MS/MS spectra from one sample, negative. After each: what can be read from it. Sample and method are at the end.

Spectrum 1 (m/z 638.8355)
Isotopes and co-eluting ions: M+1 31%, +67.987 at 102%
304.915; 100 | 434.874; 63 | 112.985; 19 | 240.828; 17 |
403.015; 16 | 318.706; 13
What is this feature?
Likely inorganic or metal-containing ion. Retention 5.9 min. CE 25.

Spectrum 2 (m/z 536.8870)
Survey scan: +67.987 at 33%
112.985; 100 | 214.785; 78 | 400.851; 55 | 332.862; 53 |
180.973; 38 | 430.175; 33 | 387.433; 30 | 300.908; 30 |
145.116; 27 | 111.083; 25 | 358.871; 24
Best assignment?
Likely inorganic or metal-containing ion. Retention 6.0 min. CE 25.

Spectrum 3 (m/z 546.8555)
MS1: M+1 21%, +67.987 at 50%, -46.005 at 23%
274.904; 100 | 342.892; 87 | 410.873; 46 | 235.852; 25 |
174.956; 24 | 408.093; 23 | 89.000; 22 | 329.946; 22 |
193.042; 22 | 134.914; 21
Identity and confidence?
Likely inorganic or metal-containing ion. Retention 5.9 min. CE 25.

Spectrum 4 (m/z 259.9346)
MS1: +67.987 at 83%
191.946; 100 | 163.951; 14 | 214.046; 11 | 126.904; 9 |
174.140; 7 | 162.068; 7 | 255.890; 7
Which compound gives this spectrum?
Likely inorganic or metal-containing ion. Retention 5.9 min. CE 25.

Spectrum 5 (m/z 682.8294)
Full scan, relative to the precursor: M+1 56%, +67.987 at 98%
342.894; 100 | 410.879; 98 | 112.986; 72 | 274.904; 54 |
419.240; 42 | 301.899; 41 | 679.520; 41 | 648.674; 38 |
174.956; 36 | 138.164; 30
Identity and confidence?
Likely inorganic or metal-containing ion. Retention 5.9 min. CE 25.

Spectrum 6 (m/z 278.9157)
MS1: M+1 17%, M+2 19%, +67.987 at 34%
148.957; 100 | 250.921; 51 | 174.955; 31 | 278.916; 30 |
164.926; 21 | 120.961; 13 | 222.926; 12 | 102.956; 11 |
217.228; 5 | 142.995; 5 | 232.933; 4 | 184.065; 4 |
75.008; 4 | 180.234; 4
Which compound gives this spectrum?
Likely inorganic or metal-containing ion. Retention 5.9 min. CE 25.

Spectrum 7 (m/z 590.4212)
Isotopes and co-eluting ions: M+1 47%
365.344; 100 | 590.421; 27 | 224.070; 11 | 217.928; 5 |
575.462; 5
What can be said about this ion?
Best ion formula, uncertain: C31H61NO7P-. This ion alone may not settle the call. Retention 5.9 min. CE 25.
Peaks:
224.070 C7H15NO5P-
365.344 C24H45O2-
590.421 C31H61NO7P- (precursor)

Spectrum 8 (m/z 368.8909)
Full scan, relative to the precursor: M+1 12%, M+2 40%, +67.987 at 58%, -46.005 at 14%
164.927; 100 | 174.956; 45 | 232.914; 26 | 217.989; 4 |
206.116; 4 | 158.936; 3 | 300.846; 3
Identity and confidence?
Likely inorganic or metal-containing ion. Retention 5.9 min. CE 25.

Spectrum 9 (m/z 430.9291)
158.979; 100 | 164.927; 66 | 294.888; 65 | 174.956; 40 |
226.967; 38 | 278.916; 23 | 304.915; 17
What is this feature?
Likely inorganic or metal-containing ion. The spectrum may be mixed. Retention 5.9 min. CE 25.

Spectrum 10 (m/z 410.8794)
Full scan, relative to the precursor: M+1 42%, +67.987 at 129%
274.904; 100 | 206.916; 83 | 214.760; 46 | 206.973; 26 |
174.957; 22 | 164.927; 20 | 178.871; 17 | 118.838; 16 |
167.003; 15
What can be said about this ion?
Likely inorganic or metal-containing ion. Retention 6.0 min. CE 25.

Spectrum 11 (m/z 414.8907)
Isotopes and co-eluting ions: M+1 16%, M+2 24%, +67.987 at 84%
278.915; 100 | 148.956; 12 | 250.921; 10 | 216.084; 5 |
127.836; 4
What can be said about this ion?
Likely inorganic or metal-containing ion. Retention 5.8 min. CE 25.

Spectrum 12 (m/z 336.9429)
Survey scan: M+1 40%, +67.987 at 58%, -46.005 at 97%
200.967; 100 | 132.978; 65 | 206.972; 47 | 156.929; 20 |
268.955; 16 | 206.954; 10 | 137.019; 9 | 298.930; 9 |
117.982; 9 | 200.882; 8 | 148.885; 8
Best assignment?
Likely inorganic or metal-containing ion. Retention 5.9 min. CE 25.

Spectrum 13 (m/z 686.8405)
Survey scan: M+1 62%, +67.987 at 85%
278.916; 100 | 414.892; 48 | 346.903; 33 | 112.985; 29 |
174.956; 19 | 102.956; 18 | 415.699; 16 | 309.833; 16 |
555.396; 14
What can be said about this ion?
Likely inorganic or metal-containing ion. Retention 5.9 min. CE 25.

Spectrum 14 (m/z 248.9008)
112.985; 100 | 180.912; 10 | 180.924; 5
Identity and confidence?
Likely inorganic or metal-containing ion. The spectrum may be mixed. Retention 5.9 min. CE 25.

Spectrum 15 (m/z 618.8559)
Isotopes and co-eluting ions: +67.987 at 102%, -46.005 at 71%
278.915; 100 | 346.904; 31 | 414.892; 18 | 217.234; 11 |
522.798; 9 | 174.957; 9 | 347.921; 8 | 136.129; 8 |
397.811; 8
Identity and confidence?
Likely inorganic or metal-containing ion. Retention 5.9 min. CE 25.

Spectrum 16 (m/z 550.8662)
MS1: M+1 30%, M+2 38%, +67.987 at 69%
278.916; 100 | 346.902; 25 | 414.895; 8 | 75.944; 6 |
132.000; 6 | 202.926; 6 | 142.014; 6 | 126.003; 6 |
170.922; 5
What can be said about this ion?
Likely inorganic or metal-containing ion. Retention 5.9 min. CE 25.

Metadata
Organism: Homo sapiens
Acquired on: ABI Sciex 6600 TripleTOF
Study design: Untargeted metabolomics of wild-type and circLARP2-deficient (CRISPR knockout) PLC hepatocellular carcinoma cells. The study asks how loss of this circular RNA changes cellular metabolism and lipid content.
This injection: material: Cultured cells; strain: PLC/PRF/5 (PLC) hepatocellular carcinoma cell line; genotype: wild type; chromatography: HILIC; ACQUITY UPLC BEH Amide (100 x 2.1mm,1.7um)
Data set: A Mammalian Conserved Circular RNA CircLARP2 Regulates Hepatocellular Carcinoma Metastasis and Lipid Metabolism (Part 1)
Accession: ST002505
